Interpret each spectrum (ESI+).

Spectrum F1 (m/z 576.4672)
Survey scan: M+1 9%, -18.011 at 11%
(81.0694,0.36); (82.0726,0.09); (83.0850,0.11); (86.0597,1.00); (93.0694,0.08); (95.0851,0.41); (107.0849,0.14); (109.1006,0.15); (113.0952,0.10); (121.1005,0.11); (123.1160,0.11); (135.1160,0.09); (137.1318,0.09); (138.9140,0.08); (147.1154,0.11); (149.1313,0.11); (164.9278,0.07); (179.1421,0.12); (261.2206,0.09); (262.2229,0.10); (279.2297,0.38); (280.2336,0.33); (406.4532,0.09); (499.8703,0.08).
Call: Tentative composition C36H63O5+. What was isolated is the M+1 isotope of that ion. Estimated probability 0.71. RT 7.5 min. CE 27.

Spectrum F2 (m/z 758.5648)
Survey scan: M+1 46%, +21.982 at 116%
(184.0720,1.00) [C5H15NO4P+]; (758.5615,0.02) [C42H81NO8P+ (precursor)].
Call: Likely the lipid PC 34:2 (C42H80NO8P, [M+H]+). Estimated probability 0.81. RT 7.6 min. CE 27.

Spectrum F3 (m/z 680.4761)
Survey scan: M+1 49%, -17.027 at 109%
(82.9605,0.03); (84.0437,0.04); (101.0701,0.03); (119.8816,0.03); (129.0652,0.18); (130.0491,0.17); (147.0755,0.14); (147.1158,0.05) [C11H15+]; (207.8220,0.03); (259.2045,0.04) [C18H27O+]; (260.2070,0.04); (279.2306,0.04); (408.1384,0.04); (414.4404,0.03); (439.2002,0.09) [C26H32O4P+]; (494.9685,0.03); (495.2621,0.84) [C30H40O4P+ loss of C12H27N]; (551.3249,1.00) [C34H48O4P+ loss of C8H19N]; (607.3870,0.75) [C38H56O4P+ loss of C4H11N]; (663.4489,0.33) [C42H64O4P+ loss of NH3].
Call: [M+NH4]+ of C42H63O4P; probably Tris(2,4-di-tert-butylphenyl)phosphate, CC(C)(C)c1ccc(OP(=O)(Oc2ccc(C(C)(C)C)cc2C(C)(C)C)Oc2ccc(C(C)(C)C)cc2C(C)(C)C)c(C(C)(C)C)c1 or a near isomer. Estimated probability 0.73. RT 7.7 min. CE 27.
Structure candidates for C42H63O4P [M+NH4]+, most likely first: Tris(2,4-di-tert-butylphenyl)phosphate, CC(C)(C)c1ccc(OP(=O)(Oc2ccc(C(C)(C)C)cc2C(C)(C)C)Oc2ccc(C(C)(C)C)cc2C(C)(C)C)c(C(C)(C)C)c1: 34%; tris(3,5-ditert-butylphenyl) phosphate, CC(C)(C)c1cc(OP(=O)(Oc2cc(C(C)(C)C)cc(C(C)(C)C)c2)Oc2cc(C(C)(C)C)cc(C(C)(C)C)c2)cc(C(C)(C)C)c1: 4%; not listed: 62%

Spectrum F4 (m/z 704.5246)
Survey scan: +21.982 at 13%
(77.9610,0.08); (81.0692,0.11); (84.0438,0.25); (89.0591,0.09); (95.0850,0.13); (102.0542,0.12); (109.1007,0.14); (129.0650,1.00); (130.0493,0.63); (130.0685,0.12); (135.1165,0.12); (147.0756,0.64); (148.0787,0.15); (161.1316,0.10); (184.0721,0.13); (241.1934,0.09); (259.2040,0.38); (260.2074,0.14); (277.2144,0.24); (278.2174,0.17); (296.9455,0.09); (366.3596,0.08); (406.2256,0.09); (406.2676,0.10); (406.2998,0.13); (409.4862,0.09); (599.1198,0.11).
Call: Small ions: 161.1316 C12H17+, 135.1165 C10H15+, 130.0493 C5H8NO3+, 109.1007 C8H13+, 102.0542 C4H8NO2+, 95.0850 C7H11+, 89.0591 C4H9O2+, 84.0438 C4H6NO+, 81.0692 C6H9+. Possible markers: 84.0438 (glutamate or glutamine fragment). No confident formula. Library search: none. RT 7.8 min. CE 27.

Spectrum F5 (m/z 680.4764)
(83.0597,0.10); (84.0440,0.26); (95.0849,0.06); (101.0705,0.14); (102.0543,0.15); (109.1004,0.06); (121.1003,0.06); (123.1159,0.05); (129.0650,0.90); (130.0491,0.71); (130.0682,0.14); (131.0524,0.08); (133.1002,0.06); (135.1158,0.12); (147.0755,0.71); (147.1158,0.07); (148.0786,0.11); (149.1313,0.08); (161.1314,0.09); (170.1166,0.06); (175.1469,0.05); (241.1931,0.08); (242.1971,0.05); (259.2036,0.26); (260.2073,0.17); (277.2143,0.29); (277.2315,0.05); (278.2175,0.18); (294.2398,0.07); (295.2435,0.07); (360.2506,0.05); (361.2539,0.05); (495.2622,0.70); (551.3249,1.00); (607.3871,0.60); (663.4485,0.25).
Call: Tentative composition C42H67NO4P+. This ion alone may not settle the call. The spectrum may be mixed. RT 8.3 min. CE 27.

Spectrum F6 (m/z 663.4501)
(84.0437,0.03); (94.9674,0.02); (101.0704,0.06); (122.0507,0.02); (129.0650,0.24); (130.0490,0.30); (136.1180,0.02); (141.9283,0.02); (147.0756,0.34); (149.1318,0.03); (152.0023,0.02); (161.1573,0.02); (163.1465,0.03); (184.0722,0.05); (187.1467,0.02); (228.9156,0.02); (243.2090,0.09) [C18H27+]; (261.2193,0.15) [C18H29O+]; (279.2304,0.05); (327.2310,0.04); (344.2576,0.02); (389.2745,0.02); (390.2634,0.03); (407.2371,0.03); (408.1045,0.02); (408.1355,0.03); (439.2003,0.19) [C26H32O4P+]; (445.1189,0.02); (464.8300,0.02); (495.2192,0.03); (495.2624,1.00) [C30H40O4P+ loss of C12H24]; (551.3245,0.67) [C34H48O4P+ loss of C8H16]; (607.3860,0.23) [C38H56O4P+ loss of C4H8]; (650.5904,0.02).
Call: Tentatively Tris(2,4-di-tert-butylphenyl)phosphate, CC(C)(C)c1ccc(OP(=O)(Oc2ccc(C(C)(C)C)cc2C(C)(C)C)Oc2ccc(C(C)(C)C)cc2C(C)(C)C)c(C(C)(C)C)c1 or a related isomer (C42H63O4P, [M+H]+). Estimated probability 0.69. The spectrum may be mixed. RT 8.3 min. CE 27.
Structure candidates for C42H63O4P [M+H]+, most likely first: Tris(2,4-di-tert-butylphenyl)phosphate, CC(C)(C)c1ccc(OP(=O)(Oc2ccc(C(C)(C)C)cc2C(C)(C)C)Oc2ccc(C(C)(C)C)cc2C(C)(C)C)c(C(C)(C)C)c1: 37%; tris(3,5-ditert-butylphenyl) phosphate, CC(C)(C)c1cc(OP(=O)(Oc2cc(C(C)(C)C)cc(C(C)(C)C)c2)Oc2cc(C(C)(C)C)cc(C(C)(C)C)c2)cc(C(C)(C)C)c1: 4%; not listed: 59%

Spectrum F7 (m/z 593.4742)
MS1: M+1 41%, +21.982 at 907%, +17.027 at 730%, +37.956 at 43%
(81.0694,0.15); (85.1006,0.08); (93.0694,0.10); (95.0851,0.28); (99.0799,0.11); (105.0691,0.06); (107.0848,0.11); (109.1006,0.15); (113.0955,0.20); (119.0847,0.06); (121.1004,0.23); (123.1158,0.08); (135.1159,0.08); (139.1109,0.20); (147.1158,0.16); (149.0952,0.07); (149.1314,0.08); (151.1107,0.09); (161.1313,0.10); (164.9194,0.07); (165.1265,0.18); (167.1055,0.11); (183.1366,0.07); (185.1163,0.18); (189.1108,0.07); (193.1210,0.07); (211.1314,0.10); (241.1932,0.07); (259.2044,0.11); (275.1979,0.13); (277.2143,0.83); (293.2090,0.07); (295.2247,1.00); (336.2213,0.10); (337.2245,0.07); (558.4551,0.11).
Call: Small ions: 161.1313 C12H17+, 149.1314 C11H17+, 147.1158 C11H15+, 135.1159 C10H15+, 123.1158 C9H15+, 121.1004 C9H13+, 119.0847 C9H11+, 109.1006 C8H13+, 107.0848 C8H11+, 105.0691 C8H9+, 95.0851 C7H11+, 93.0694 C7H9+, 85.1006 C6H13+, 81.0694 C6H9+. Tentative formulas, best first: C36H65O6+, score 0.27; C31H65N2O8+, score 0.08. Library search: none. RT 8.5 min. CE 27.

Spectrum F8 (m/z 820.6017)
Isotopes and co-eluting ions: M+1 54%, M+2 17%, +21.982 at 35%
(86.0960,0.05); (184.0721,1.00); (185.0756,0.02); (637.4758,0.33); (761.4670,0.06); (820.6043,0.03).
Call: Tentatively the lipid PC 36:2;O2 (C44H84NO10P, [M+H]+). What was isolated is the M+2 isotope of that ion. Estimated probability 0.55. RT 8.5 min. CE 27.

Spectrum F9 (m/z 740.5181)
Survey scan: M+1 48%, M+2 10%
(81.0695,0.04); (95.0851,0.05) [C7H11+]; (121.1003,0.02); (123.1161,0.02); (135.1158,0.02); (279.2302,0.03); (306.2770,1.00) [C20H36NO+]; (317.2456,0.05) [C21H33O2+]; (337.2714,0.52) [C21H37O3+]; (599.4996,0.29) [C39H67O4+ loss of C2H8NO4P]; (740.5152,0.02) [C41H75NO8P+ (precursor)].
Call: Likely formula C41H74NO8P ([M+H]+, ion C41H75NO8P+). Estimated probability 0.95. RT 8.9 min. CE 27.
Structure candidates for C41H74NO8P [M+H]+, most likely first: LNAPE 18:2/N-18:2, CCCCCC=CCC=CCCCCCCCC(=O)NCCOP(=O)(O)OCC(O)COC(=O)CCCCCCCC=CCC=CCCCCC: 30%; not listed: 70%

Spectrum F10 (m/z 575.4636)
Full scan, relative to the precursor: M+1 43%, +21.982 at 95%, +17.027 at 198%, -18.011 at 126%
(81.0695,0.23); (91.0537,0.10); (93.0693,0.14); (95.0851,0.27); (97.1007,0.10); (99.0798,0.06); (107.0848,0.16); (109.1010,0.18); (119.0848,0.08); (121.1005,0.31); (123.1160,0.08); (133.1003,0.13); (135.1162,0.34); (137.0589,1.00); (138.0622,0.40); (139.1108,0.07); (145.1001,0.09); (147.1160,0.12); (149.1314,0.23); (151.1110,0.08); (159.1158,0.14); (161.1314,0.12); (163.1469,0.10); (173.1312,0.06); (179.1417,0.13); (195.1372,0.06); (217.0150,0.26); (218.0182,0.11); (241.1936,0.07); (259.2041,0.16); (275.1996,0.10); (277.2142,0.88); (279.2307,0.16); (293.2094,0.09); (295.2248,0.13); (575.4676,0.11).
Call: Tentative formulas, best first: C31H63N2O7+, score 0.51. Top candidate: [M+H]+ of C31H62N2O7. Under C31H63N2O7+: assigned ions: 295.2248 C18H31O3+, 293.2094 C18H29O3+, 279.2307 C18H31O2+, 277.2142 C18H29O2+, 275.1996 C18H27O2+, 259.2041 C18H27O+, 241.1936 C18H25+, 195.1372 C12H19O2+, 179.1417 C12H19O+, 173.1312 C13H17+, 163.1469 C12H19+, 161.1314 C12H17+, 159.1158 C12H15+, 151.1110 C10H15O+, 149.1314 C11H17+, 147.1160 C11H15+, 145.1001 C11H13+, 139.1108 C9H15O+, 137.0589 C8H9O2+, 135.1162 C10H15+, 133.1003 C10H13+, 123.1160 C9H15+, 121.1005 C9H13+, 119.0848 C9H11+, 109.1010 C8H13+, 107.0848 C8H11+, 99.0798 C6H11O+, 97.1007 C7H13+, 95.0851 C7H11+, 93.0693 C7H9+, 91.0537 C7H7+, 81.0695 C6H9+. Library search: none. RT 9.0 min. CE 27.

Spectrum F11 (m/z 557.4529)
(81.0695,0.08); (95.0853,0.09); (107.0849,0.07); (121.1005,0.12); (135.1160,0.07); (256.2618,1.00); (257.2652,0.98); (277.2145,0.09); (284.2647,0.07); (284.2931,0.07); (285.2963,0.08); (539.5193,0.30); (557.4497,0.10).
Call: Small ions: 135.1160 C10H15+, 121.1005 C9H13+, 107.0849 C8H11+, 95.0853 C7H11+, 81.0695 C6H9+. No confident formula. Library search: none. The spectrum may be mixed. RT 9.1 min. CE 27.

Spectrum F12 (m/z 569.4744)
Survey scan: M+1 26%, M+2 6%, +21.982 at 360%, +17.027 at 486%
(81.0694,0.10) [C6H9+]; (85.1006,0.06) [C6H13+]; (95.0850,0.23) [C7H11+]; (97.1007,0.05) [C7H13+]; (99.0799,0.10) [C6H11O+]; (105.0691,0.05) [C8H9+]; (107.0850,0.06) [C8H11+]; (109.1004,0.06) [C8H13+]; (111.1160,0.05) [C8H15+]; (113.0956,0.19) [C7H13O+]; (119.0847,0.05) [C9H11+]; (121.1002,0.17) [C9H13+]; (133.1003,0.18) [C10H13+]; (135.1156,0.06) [C10H15+]; (139.1106,0.16) [C9H15O+]; (147.1157,0.17) [C11H15+]; (149.0951,0.07) [C10H13O+]; (151.1108,0.08) [C10H15O+]; (161.1314,0.09) [C12H17+]; (165.1262,0.13) [C11H17O+]; (175.1466,0.06) [C13H19+]; (185.1156,0.09) [C10H17O3+]; (193.1210,0.09) [C12H17O2+]; (195.1366,0.05) [C12H19O2+]; (211.1316,0.10) [C12H19O3+]; (241.1935,0.06) [C18H25+]; (259.2043,0.09) [C18H27O+]; (271.2247,0.07) [C16H31O3+]; (277.2142,0.80) [C18H29O2+]; (288.1939,0.07); (289.1767,0.05) [C18H25O3+]; (289.1974,0.10) [C15H29O5+]; (295.2246,1.00) [C18H31O3+]; (341.2044,0.13); (462.0680,0.05); (473.1873,0.05).
Call: Tentative composition C34H65O6+. This ion alone may not settle the call. Estimated probability 0.78. RT 9.2 min. CE 27.

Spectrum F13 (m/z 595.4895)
(81.0695,0.23) [C6H9+]; (85.1007,0.10) [C6H13+]; (93.0693,0.07) [C7H9+]; (95.0850,0.37) [C7H11+]; (97.1006,0.06) [C7H13+]; (99.0798,0.08) [C6H11O+]; (107.0849,0.07) [C8H11+]; (109.1009,0.11) [C8H13+]; (113.0956,0.15) [C7H13O+]; (121.1005,0.18) [C9H13+]; (123.1162,0.11) [C9H15+]; (133.1005,0.07) [C10H13+]; (135.1161,0.08) [C10H15+]; (137.1317,0.06) [C10H17+]; (139.1109,0.16) [C9H15O+]; (147.1160,0.19) [C11H15+]; (148.8451,0.08); (149.0952,0.06) [C10H13O+]; (149.1316,0.07) [C11H17+]; (151.1108,0.08) [C10H15O+]; (161.1314,0.08) [C12H17+]; (165.1266,0.18) [C11H17O+]; (167.1057,0.09) [C10H15O2+]; (179.1417,0.07) [C12H19O+]; (185.1159,0.15) [C10H17O3+]; (193.1204,0.07) [C12H17O2+]; (195.1368,0.08) [C12H19O2+]; (203.1267,0.06) [C10H19O4+]; (211.1313,0.10) [C12H19O3+]; (259.2036,0.09) [C18H27O+]; (277.2143,0.66) [C18H29O2+]; (279.2301,0.32) [C18H31O2+]; (280.2335,0.23); (295.2247,1.00) [C18H31O3+]; (315.1908,0.24); (317.2064,0.13).
Call: Likely formula C36H66O6 ([M+H]+, ion C36H67O6+). This ion alone may not settle the call. Estimated probability 0.79. The spectrum may be mixed. RT 9.2 min. CE 27.

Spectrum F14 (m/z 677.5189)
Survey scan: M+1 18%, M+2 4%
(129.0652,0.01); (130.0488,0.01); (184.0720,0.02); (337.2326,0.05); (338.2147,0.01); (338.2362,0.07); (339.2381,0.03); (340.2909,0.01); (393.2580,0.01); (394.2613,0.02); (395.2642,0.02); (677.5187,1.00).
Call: Small ions: 130.0488 C5H8NO3+. No confident formula. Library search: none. RT 9.4 min. CE 27.

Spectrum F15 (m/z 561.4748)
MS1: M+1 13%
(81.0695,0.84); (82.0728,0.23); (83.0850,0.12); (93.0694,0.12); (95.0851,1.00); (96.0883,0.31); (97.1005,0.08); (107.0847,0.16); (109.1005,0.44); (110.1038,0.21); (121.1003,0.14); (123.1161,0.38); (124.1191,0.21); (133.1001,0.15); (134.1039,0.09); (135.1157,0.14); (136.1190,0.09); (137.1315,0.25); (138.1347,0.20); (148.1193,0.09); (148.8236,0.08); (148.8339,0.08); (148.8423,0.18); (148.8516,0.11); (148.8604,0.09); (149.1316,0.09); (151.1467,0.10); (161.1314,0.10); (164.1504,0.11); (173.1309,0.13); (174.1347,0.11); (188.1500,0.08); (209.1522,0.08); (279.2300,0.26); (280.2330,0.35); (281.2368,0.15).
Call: Small ions: 161.1314 C12H17+, 149.1316 C11H17+, 137.1315 C10H17+, 135.1157 C10H15+, 133.1001 C10H13+, 123.1161 C9H15+, 121.1003 C9H13+, 109.1005 C8H13+, 107.0847 C8H11+, 97.1005 C7H13+, 95.0851 C7H11+, 93.0694 C7H9+, 83.0850 C6H11+, 81.0695 C6H9+. No confident formula. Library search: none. RT 9.4 min. CE 27.

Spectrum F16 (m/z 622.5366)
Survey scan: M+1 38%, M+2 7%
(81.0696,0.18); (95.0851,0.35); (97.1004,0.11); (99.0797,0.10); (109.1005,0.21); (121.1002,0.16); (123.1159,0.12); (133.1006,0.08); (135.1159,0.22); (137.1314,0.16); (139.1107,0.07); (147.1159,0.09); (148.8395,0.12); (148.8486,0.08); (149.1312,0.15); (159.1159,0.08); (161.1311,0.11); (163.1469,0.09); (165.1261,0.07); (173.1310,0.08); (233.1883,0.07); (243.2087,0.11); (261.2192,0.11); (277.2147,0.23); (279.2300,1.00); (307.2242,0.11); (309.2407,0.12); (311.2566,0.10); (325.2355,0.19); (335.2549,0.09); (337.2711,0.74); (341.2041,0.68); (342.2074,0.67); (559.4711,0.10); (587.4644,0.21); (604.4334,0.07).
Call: Small ions: 163.1469 C12H19+, 159.1159 C12H15+, 149.1312 C11H17+, 147.1159 C11H15+, 137.1314 C10H17+, 135.1159 C10H15+, 133.1006 C10H13+, 123.1159 C9H15+, 121.1002 C9H13+, 109.1005 C8H13+, 97.1004 C7H13+, 95.0851 C7H11+, 81.0696 C6H9+. No confident formula. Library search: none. RT 9.5 min. CE 27.

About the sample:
Species: Helicoverpa armigera
Mass spectrometer: Thermo Fusion Tribrid Orbitrap
Treatment: artificial diet (control)
Material: whole larvae
Method: positive mode
Time: mid response (12-24 h)
Medium: artificial diet
Sample metadata: sample source: Mid
Project: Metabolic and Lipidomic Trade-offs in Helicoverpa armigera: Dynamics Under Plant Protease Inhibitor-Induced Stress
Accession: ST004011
